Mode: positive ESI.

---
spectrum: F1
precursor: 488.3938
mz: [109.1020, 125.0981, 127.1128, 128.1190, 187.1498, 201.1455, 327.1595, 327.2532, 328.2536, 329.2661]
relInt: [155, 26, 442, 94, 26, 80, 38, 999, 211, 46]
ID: Ion formula probably C27H54NO6+. RT = 525 s.
Fragment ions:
m/z 109.1020 C8H13+
m/z 127.1128 C8H15O+
m/z 327.2532 C19H35O4+

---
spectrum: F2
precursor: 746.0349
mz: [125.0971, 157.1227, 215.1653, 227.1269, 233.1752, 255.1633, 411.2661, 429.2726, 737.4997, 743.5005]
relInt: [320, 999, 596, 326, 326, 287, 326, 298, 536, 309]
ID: Fragments with one fitting formula: 157.1227 C9H17O2+, 125.0971 C8H13O+. RT = 530 s

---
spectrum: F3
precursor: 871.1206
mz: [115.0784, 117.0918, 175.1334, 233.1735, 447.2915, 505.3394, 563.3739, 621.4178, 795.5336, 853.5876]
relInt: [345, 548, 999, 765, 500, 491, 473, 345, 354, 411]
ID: Fragments with one fitting formula: 117.0918 C6H13O2+. RT = 532 s

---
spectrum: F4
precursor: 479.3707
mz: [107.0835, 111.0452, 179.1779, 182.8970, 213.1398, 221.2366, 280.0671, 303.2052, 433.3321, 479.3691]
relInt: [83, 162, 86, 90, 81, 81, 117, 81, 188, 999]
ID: Ion formula probably C27H52NaO5+. This ion alone may not settle the call. RT = 533 s

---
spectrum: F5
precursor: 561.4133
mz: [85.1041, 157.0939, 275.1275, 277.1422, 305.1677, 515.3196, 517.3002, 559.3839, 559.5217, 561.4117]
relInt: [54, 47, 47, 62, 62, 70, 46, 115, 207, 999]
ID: Ion formula probably C32H58NaO6+. This ion alone may not settle the call. RT = 535 s

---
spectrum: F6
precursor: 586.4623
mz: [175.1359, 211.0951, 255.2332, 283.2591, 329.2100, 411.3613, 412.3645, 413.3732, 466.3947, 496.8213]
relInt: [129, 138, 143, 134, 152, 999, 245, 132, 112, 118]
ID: Ion formula probably C40H60NO2+. This scan alone may not settle the call. RT = 536 s

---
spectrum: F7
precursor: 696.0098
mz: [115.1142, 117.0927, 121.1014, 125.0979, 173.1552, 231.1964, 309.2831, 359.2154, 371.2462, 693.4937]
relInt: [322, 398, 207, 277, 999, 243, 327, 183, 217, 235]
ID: Fragments with one fitting formula: 121.1014 C9H13+. RT = 539 s

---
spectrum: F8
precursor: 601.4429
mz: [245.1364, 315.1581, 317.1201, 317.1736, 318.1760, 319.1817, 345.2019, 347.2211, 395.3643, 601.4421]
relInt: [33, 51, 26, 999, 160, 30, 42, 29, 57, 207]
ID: Ion formula probably C37H61O6+. This scan alone may not settle the call. RT = 540 s.
Fragment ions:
m/z 315.1581 C19H23O4+
m/z 317.1736 C19H25O4+
m/z 601.4421 C37H61O6+ (precursor)

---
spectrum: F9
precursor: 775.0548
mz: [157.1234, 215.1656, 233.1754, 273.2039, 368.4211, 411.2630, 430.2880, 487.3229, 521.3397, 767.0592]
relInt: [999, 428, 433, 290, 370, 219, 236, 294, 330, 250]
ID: Fragments with one fitting formula: 157.1234 C9H17O2+. RT = 540 s

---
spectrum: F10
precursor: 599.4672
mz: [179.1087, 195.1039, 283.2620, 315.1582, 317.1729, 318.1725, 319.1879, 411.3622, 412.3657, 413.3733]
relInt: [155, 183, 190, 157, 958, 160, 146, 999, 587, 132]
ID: Ion formula probably C38H63O5+. This scan alone may not settle the call. RT = 546 s.
Fragment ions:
m/z 283.2620 C18H35O2+
m/z 315.1582 C19H23O4+
m/z 317.1729 C19H25O4+
m/z 411.3622 C29H47O+
Chance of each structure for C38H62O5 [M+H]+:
CCC(CCC(C)C1CCC2C3C(=O)C=C4CC(OC(=O)CCCCCCCC(=O)O)CCC4(C)C3CCC12C)C(C)C (in silico), p=10%
other, p=90%

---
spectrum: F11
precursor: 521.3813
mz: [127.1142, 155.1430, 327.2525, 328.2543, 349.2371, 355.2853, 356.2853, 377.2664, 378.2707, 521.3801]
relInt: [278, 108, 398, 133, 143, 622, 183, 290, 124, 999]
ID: Ion formula probably C29H54NaO6+. RT = 547 s.
Fragment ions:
m/z 155.1430 C10H19O+
m/z 349.2371 C19H34NaO4+
m/z 355.2853 C21H39O4+
m/z 377.2664 C21H38NaO4+
m/z 521.3801 C29H54NaO6+ (precursor)

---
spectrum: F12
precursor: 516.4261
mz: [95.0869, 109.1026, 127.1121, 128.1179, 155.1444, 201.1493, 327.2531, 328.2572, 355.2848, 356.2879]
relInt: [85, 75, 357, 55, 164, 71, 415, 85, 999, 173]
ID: Likely formula C29H54O6 ([M+NH4]+, ion C29H58NO6+). Class: Glycerolipids. This scan alone may not settle the call. RT = 547 s.
Fragment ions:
m/z 127.1121 C8H15O+
m/z 201.1493 C11H21O3+
m/z 327.2531 C19H35O4+
m/z 355.2848 C21H39O4+

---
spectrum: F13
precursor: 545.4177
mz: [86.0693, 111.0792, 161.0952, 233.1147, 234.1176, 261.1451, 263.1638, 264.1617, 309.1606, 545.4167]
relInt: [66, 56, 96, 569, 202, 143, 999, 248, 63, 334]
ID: Ion formula probably C34H57O5+. This scan alone may not settle the call. RT = 548 s

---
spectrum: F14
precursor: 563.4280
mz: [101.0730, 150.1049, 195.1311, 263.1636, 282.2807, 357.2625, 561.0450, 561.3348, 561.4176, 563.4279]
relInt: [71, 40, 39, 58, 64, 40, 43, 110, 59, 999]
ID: Ion formula probably C32H60NaO6+. This scan alone may not settle the call. RT = 557 s

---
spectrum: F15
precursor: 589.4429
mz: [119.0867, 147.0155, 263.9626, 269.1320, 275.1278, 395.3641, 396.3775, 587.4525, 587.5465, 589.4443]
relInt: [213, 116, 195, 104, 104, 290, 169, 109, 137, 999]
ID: Ion formula probably C36H61O6+. This scan alone may not settle the call. RT = 559 s

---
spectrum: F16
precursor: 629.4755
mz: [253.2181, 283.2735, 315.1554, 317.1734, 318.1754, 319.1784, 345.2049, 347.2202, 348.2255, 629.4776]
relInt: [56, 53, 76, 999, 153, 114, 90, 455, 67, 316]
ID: Ion formula probably C37H66NaO6+. This ion alone may not settle the call. RT = 565 s.
Fragment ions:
m/z 315.1554 C17H24NaO4+
m/z 629.4776 C37H66NaO6+ (precursor)

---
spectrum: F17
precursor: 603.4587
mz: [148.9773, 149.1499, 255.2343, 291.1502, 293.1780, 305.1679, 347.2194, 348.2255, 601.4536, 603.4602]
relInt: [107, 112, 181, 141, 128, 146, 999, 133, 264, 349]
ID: Ion formula probably C37H63O6+. This scan alone may not settle the call. RT = 566 s

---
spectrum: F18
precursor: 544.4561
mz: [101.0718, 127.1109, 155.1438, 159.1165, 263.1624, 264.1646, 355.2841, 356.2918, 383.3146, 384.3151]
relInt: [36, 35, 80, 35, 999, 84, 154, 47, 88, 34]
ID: Ion formula probably C31H62NO6+. This scan alone may not settle the call. RT = 570 s

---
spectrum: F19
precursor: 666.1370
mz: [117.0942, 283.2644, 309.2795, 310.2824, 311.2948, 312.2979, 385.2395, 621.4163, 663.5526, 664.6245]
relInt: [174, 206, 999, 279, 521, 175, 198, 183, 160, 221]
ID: Not annotated. RT = 576 s

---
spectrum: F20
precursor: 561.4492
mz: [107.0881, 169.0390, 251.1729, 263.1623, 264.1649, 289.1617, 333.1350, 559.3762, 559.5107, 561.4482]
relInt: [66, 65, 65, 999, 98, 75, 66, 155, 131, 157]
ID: Ion formula probably C35H61O5+. This scan alone may not settle the call. RT = 586 s

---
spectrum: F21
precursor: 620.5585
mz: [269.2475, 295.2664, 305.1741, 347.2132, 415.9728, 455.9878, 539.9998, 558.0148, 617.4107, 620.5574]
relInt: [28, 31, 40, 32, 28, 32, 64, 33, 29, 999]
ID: The ion is C37H75NNaO4+. This ion alone may not settle the call. RT = 589 s

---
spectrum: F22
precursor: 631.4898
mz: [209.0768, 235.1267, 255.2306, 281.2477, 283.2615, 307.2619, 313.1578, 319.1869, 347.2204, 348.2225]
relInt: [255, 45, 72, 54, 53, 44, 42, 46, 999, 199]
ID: Candidate ion formulas, none certain: C34H67N2O8+ (77% of fragment height). RT = 594 s

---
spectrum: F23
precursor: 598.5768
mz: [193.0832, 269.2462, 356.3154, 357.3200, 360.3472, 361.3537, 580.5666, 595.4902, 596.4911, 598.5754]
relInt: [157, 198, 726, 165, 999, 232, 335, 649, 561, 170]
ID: The ion is C37H76NO4+. RT = 594 s

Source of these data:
Sample origin: Homo sapiens
MS platform: maXis
Side: Right
Clinical group: transplant recipients, chronic illness
Time: clinic visit
Extract: methanol 100%
Method: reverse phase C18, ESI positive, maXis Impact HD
Material: hand skin swab
Treatment: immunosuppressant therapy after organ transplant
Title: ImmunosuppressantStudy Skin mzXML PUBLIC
